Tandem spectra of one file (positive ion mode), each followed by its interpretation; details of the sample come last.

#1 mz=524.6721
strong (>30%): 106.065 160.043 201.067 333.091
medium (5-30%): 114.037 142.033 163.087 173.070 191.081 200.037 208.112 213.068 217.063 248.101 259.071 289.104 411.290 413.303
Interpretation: By mass alone: 106.065 C7H8N+. RT = 2.6 min

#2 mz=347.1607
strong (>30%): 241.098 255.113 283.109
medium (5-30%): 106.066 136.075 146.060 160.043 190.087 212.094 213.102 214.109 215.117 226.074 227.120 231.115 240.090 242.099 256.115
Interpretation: Ion C18H23N2O5+, likely [M+H]+ of C18H22N2O5; structure open. Estimated probability 0.88. RT = 2.4 min.
Peak formulas, by exact mass: m/z 106.066 C7H8N+ | m/z 136.075 C8H10NO+ | m/z 146.060 C9H8NO+ | m/z 190.087 C11H12NO2+ | m/z 212.094 C13H12N2O+• | m/z 213.102 C13H13N2O+ | m/z 214.109 C13H14N2O+• | m/z 215.117 C13H15N2O+ | m/z 226.074 C13H10N2O2+• | m/z 240.090 C14H12N2O2+• | m/z 241.098 C14H13N2O2+ | m/z 255.113 C15H15N2O2+ loss of C3H8O3 | m/z 283.109 C16H15N2O3+ loss of C2H8O2

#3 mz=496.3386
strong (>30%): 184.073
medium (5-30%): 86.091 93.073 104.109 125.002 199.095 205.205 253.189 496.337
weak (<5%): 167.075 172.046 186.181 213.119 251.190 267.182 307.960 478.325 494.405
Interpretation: Ion formula C24H51NO7P+; adduct and structure open. This scan alone may not settle the call. Estimated probability 0.98. RT = 4.2 min.
Peak formulas, by exact mass: m/z 184.073 C5H15NO4P+ | m/z 199.095 C10H15O4+ | m/z 496.337 C24H51NO7P+ (precursor)

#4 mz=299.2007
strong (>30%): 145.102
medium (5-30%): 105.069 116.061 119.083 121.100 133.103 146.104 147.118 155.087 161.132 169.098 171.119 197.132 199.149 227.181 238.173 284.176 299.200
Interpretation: Best ion formula, uncertain: C20H27O2+. Estimated probability 0.83. RT = 3.0 min.
Peak formulas, by exact mass: m/z 105.069 C8H9+ | m/z 116.061 C9H8+• | m/z 145.102 C11H13+ | m/z 161.132 C12H17+ | m/z 197.132 C15H17+ | m/z 199.149 C15H19+ | m/z 227.181 C17H23+ loss of C3H4O2 | m/z 284.176 C19H24O2+• | m/z 299.200 C20H27O2+ (precursor)

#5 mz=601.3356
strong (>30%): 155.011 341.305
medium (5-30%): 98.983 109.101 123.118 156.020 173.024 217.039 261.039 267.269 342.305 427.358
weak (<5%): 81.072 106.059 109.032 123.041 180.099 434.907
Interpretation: Probably LPI 18:0, C27H53O12P, as [M+H]+. Estimated probability 0.76. RT = 4.1 min.
Peak formulas, by exact mass: m/z 98.983 H4O4P+ | m/z 109.101 C8H13+ | m/z 123.118 C9H15+ | m/z 155.011 C3H8O5P+ | m/z 267.269 C18H35O+ | m/z 341.305 C21H41O3+

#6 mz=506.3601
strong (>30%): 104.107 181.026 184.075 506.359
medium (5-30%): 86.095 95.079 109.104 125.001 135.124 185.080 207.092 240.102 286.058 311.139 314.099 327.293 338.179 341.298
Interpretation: Tentatively the lipid LPC O-18:2 (C26H52NO6P, [M+H]+). Estimated probability 0.69. RT = 4.0 min.
Peak formulas, by exact mass: m/z 86.095 C5H12N+ | m/z 104.107 C5H14NO+ | m/z 181.026 C5H10O5P+ | m/z 184.075 C12H10NO+ | m/z 506.359 C26H53NO6P+ (precursor)

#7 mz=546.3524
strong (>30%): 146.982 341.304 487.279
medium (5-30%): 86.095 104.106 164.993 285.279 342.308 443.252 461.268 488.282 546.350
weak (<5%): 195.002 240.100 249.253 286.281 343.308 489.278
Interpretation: Probably LPC 18:0, C26H54NO7P, as [M+Na]+. Estimated probability 0.76. RT = 4.2 min.
Peak formulas, by exact mass: m/z 146.982 C2H5NaO4P+ | m/z 164.993 C2H7NaO5P+ | m/z 285.279 C18H37O2+ | m/z 341.304 C21H41O3+ | m/z 443.252 C21H41NaO6P+ | m/z 487.279 C23H45NaO7P+ loss of C3H9N | m/z 546.350 C26H54NNaO7P+ (precursor)

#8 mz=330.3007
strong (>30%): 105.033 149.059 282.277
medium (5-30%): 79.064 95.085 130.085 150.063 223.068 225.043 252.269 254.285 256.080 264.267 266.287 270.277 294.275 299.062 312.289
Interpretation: Best ion formula, uncertain: C19H40NO3+. RT = 3.3 min

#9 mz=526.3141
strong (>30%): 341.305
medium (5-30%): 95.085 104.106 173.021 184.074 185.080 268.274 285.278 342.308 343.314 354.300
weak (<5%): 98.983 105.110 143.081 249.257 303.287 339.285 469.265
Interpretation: Tentatively the lipid LPS 18:0 (C24H48NO9P, [M+H]+). Estimated probability 0.56. RT = 4.0 min.
Peak formulas, by exact mass: m/z 95.085 C7H11+ | m/z 104.106 C5H14NO+ | m/z 173.021 C3H10O6P+ | m/z 184.074 C5H15NO4P+ | m/z 185.080 C9H13O4+ | m/z 249.257 C18H33+ | m/z 285.278 C18H37O2+ | m/z 341.305 C21H41O3+ | m/z 354.300 C21H40NO3+

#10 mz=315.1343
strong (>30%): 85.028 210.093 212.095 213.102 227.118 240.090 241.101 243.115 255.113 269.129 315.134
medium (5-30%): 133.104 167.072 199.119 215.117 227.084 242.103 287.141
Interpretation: Ion C17H19N2O4+, likely [M+H]+ of C17H18N2O4; structure open. Estimated probability 0.84. RT = 2.4 min.
Structure candidates for C17H18N2O4 [M+H]+, most likely first: 7% DMCM, CCc1c(C(=O)OC)ncc2[nH]c3cc(OC)c(OC)cc3c12 | 3% CC(=O)OC1CCn2c3c(c(C)c21)C(=O)C(N1CC1)=C(C)C3=O | 90% something else
Peak formulas, by exact mass: m/z 85.028 C4H5O2+ | m/z 167.072 C9H11O3+ | m/z 210.093 C14H12NO+ | m/z 212.095 C13H12N2O+• | m/z 213.102 C13H13N2O+ | m/z 215.117 C13H15N2O+ | m/z 227.118 C14H15N2O+ loss of C3H4O3 | m/z 240.090 C14H12N2O2+• | m/z 243.115 C14H15N2O2+ loss of C3H4O2 | m/z 255.113 C15H15N2O2+ loss of C2H4O2 | m/z 269.129 C16H17N2O2+ loss of CH2O2 | m/z 287.141 C16H19N2O3+ loss of CO | m/z 315.134 C17H19N2O4+ (precursor)

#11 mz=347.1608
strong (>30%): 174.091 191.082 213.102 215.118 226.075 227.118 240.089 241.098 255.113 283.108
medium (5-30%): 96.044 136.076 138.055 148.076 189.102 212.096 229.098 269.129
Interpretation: Ion C18H23N2O5+, likely [M+H]+ of C18H22N2O5; structure open. This scan alone may not settle the call. Estimated probability 0.88. RT = 2.3 min.
Peak formulas, by exact mass: m/z 96.044 C5H6NO+ | m/z 136.076 C8H10NO+ | m/z 138.055 C7H8NO2+ | m/z 148.076 C9H10NO+ | m/z 174.091 C11H12NO+ | m/z 189.102 C11H13N2O+ | m/z 191.082 C10H11N2O2+ | m/z 212.096 C13H12N2O+• | m/z 213.102 C13H13N2O+ | m/z 215.118 C13H15N2O+ | m/z 226.075 C13H10N2O2+• | m/z 227.118 C14H15N2O+ | m/z 229.098 C13H13N2O2+ | m/z 240.089 C14H12N2O2+• | m/z 241.098 C14H13N2O2+ | m/z 255.113 C15H15N2O2+ loss of C3H8O3 | m/z 269.129 C16H17N2O2+ loss of C2H6O3 | m/z 283.108 C16H15N2O3+ loss of C2H8O2

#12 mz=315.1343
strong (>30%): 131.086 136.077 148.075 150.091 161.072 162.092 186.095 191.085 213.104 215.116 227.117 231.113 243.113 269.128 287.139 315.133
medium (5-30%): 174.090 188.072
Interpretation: Ion C17H19N2O4+, likely [M+H]+ of C17H18N2O4; structure open. Estimated probability 0.80. RT = 2.5 min.
Peak formulas, by exact mass: m/z 131.086 C10H11+ | m/z 148.075 C9H10NO+ | m/z 150.091 C9H12NO+ | m/z 162.092 C10H12NO+ | m/z 174.090 C11H12NO+ | m/z 191.085 C15H11+ | m/z 215.116 C13H15N2O+ | m/z 227.117 C14H15N2O+ loss of C3H4O3 | m/z 231.113 C13H15N2O2+ loss of C4H4O2 | m/z 243.113 C14H15N2O2+ loss of C3H4O2 | m/z 269.128 C16H17N2O2+ loss of CH2O2 | m/z 287.139 C16H19N2O3+ loss of CO | m/z 315.133 C17H19N2O4+ (precursor)

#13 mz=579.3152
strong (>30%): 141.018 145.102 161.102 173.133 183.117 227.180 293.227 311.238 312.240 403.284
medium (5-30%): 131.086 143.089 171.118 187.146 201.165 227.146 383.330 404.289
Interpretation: Best ion formula, uncertain: C31H47O10+. Estimated probability 0.80. RT = 3.9 min.
Peak formulas, by exact mass: m/z 131.086 C10H11+ | m/z 141.018 C6H5O4+ | m/z 145.102 C11H13+ | m/z 173.133 C13H17+ | m/z 183.117 C14H15+ | m/z 201.165 C15H21+ | m/z 227.180 C17H23+ | m/z 293.227 C22H29+ | m/z 311.238 C22H31O+ | m/z 383.330 C27H43O+ | m/z 403.284 C25H39O4+

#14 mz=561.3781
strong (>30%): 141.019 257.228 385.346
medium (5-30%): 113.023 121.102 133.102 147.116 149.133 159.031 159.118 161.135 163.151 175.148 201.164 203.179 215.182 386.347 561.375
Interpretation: Best ion formula, uncertain: C33H53O7+. Estimated probability 0.53. RT = 3.7 min.
Peak formulas, by exact mass: m/z 113.023 C5H5O3+ | m/z 121.102 C9H13+ | m/z 133.102 C10H13+ | m/z 141.019 C6H5O4+ | m/z 147.116 C11H15+ | m/z 149.133 C11H17+ | m/z 159.118 C12H15+ | m/z 175.148 C13H19+ | m/z 201.164 C15H21+ | m/z 203.179 C15H23+ | m/z 257.228 C19H29+ | m/z 385.346 C27H45O+ | m/z 561.375 C33H53O7+ (precursor)

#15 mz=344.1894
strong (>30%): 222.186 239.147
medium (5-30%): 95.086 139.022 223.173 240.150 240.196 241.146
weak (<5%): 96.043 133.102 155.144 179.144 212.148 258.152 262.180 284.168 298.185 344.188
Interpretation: Best ion formula, uncertain: C17H30NO4S+. Estimated probability 0.57. RT = 2.5 min.
Peak formulas, by exact mass: m/z 95.086 C7H11+ | m/z 139.022 C7H7OS+ | m/z 179.144 C12H19O+ | m/z 222.186 C14H24NO+ | m/z 239.147 C14H23OS+ | m/z 240.196 C14H26NO2+ | m/z 262.180 C16H24NO2+ loss of CH6O2S | m/z 344.188 C17H30NO4S+ (precursor)

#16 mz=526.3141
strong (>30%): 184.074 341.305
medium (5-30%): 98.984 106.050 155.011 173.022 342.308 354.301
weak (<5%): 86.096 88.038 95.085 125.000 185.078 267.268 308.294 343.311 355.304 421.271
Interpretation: Tentatively the lipid LPS 18:0 (C24H48NO9P, [M+H]+). Estimated probability 0.57. RT = 4.2 min.
Peak formulas, by exact mass: m/z 98.984 H4O4P+ | m/z 106.050 C3H8NO3+ | m/z 125.000 C2H6O4P+ | m/z 155.011 C3H8O5P+ | m/z 173.022 C3H10O6P+ | m/z 184.074 C5H15NO4P+ | m/z 341.305 C21H41O3+ | m/z 354.301 C21H40NO3+ | m/z 421.271 C21H42O6P+

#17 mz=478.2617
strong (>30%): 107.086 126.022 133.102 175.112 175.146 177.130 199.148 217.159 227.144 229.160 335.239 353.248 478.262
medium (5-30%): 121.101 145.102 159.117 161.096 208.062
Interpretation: Ion C26H40NO5S+, likely [M+H]+ of C26H39NO5S; structure open. Likely class: Steroids and steroid derivatives. Estimated probability 0.88. RT = 2.6 min.
Structure candidates, most likely first: 17% CC(CCC(=O)NCCS(=O)(=O)O)C1CCC2C3C=CC4=CC(=O)CCC4(C)C3CCC12C as [M+H]+ (in silico) | 6% CC(CCC(=O)NCCS(=O)(=O)O)C1CCC2C3C(O)CC4=CC(=O)CCC4(C)C3CCC12C as [M+H-H2O]+ | 77% something else
Peak formulas, by exact mass: m/z 107.086 C8H11+ | m/z 121.101 C9H13+ | m/z 126.022 C2H8NO3S+ | m/z 133.102 C10H13+ | m/z 145.102 C11H13+ | m/z 159.117 C12H15+ | m/z 161.096 C11H13O+ | m/z 175.112 C12H15O+ | m/z 177.130 C9H21OS+ | m/z 199.148 C15H19+ | m/z 208.062 C10H10NO4+ | m/z 217.159 C15H21O+ | m/z 227.144 C16H19O+ | m/z 229.160 C16H21O+ | m/z 353.248 C24H33O2+ | m/z 478.262 C26H40NO5S+ (precursor)

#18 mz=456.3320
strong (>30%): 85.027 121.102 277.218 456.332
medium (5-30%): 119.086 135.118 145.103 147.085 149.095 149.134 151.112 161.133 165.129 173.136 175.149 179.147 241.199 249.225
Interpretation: Best ion formula, uncertain: C25H46NO6+. This scan alone may not settle the call. RT = 2.7 min

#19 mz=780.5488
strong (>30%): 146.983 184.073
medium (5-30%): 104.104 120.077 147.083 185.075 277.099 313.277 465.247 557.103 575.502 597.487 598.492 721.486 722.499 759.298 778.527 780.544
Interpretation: Ion C44H79NO8P+, likely [M+H]+ of C44H78NO8P; structure open. Likely class: Glycerophospholipids. Estimated probability 0.76. RT = 4.3 min.
Peak formulas, by exact mass: m/z 184.073 C5H15NO4P+ | m/z 575.502 C37H67O4+ | m/z 721.486 C41H70O8P+ loss of C3H9N

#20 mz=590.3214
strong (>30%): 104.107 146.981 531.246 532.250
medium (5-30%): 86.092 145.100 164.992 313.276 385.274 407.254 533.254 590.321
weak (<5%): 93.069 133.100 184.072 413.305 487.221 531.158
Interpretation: Tentatively the lipid LPC 22:6 (C30H50NO7P, [M+Na]+). Estimated probability 0.61. RT = 3.4 min.
Peak formulas, by exact mass: m/z 104.107 C5H14NO+ | m/z 146.981 C2H5NaO4P+ | m/z 164.992 C2H7NaO5P+ | m/z 487.221 C25H37NaO6P+ | m/z 531.246 C27H41NaO7P+ loss of C3H9N | m/z 590.321 C30H50NNaO7P+ (precursor)

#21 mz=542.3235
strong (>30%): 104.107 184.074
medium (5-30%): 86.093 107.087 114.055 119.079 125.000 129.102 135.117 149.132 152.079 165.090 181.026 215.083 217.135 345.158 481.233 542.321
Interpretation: Ion C28H49NO7P+, likely [M+H]+ of C28H48NO7P; structure open. Likely class: Glycerophospholipids. This scan alone may not settle the call. Estimated probability 0.70. RT = 3.2 min.
Peak formulas, by exact mass: m/z 104.107 C5H14NO+ | m/z 114.055 C5H8NO2+ | m/z 125.000 C2H6O4P+ | m/z 135.117 C10H15+ | m/z 149.132 C11H17+ | m/z 181.026 C5H10O5P+ | m/z 184.074 C5H15NO4P+ | m/z 215.083 C10H16O3P+ | m/z 542.321 C28H49NO7P+ (precursor)

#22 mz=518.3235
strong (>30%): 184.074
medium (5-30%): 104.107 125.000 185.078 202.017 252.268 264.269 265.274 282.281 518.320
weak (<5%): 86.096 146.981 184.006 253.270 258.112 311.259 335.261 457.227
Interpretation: Tentatively the lipid LPC 18:3 (C26H48NO7P, [M+H]+). Estimated probability 0.70. RT = 3.1 min.
Peak formulas, by exact mass: m/z 104.107 C5H14NO+ | m/z 125.000 C2H6O4P+ | m/z 184.074 C5H15NO4P+ | m/z 252.268 C17H34N+ | m/z 264.269 C18H34N+ | m/z 282.281 C18H36NO+ | m/z 518.320 C26H49NO7P+ (precursor)

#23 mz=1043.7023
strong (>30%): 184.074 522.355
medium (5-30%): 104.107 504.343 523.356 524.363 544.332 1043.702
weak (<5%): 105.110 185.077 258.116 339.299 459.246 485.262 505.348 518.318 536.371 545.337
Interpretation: Ion formula C52H105N2O14P2+; adduct and structure open. Much of the strong signal is not assigned to this ion. RT = 3.8 min

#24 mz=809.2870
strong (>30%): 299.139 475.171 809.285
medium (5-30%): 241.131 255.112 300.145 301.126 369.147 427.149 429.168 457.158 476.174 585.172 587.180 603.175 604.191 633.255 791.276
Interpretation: Neutral losses: H2O to 791.276, C6H8O6 to 633.255. RT = 2.5 min

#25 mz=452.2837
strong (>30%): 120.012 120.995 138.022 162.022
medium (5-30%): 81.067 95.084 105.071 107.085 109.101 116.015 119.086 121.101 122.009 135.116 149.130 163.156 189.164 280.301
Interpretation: [M+H]+ of C25H41NO4S; best candidate, uncertain: CC(=O)NC(CS(=O)CC=C(C)CCC=C(C)CCC=C(C)CCC=C(C)C)C(=O)O. Estimated probability 0.54. RT = 4.1 min.
Structure candidates for C25H41NO4S [M+H]+, most likely first: 54% CC(=O)NC(CS(=O)CC=C(C)CCC=C(C)CCC=C(C)CCC=C(C)C)C(=O)O | 46% something else
Peak formulas, by exact mass: m/z 105.071 C8H9+ | m/z 107.085 C8H11+ | m/z 109.101 C8H13+ | m/z 119.086 C9H11+ | m/z 120.012 C3H6NO2S+ | m/z 120.995 C3H5O3S+ | m/z 121.101 C9H13+ | m/z 135.116 C10H15+ | m/z 138.022 C3H8NO3S+ | m/z 162.022 C5H8NO3S+ | m/z 189.164 C14H21+ | m/z 280.301 C19H38N+

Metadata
Species: Mus musculus
Instrument: impact
Run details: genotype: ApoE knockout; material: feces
Data set: ApoE-Knockout Mice Hypoxia Antibiotics
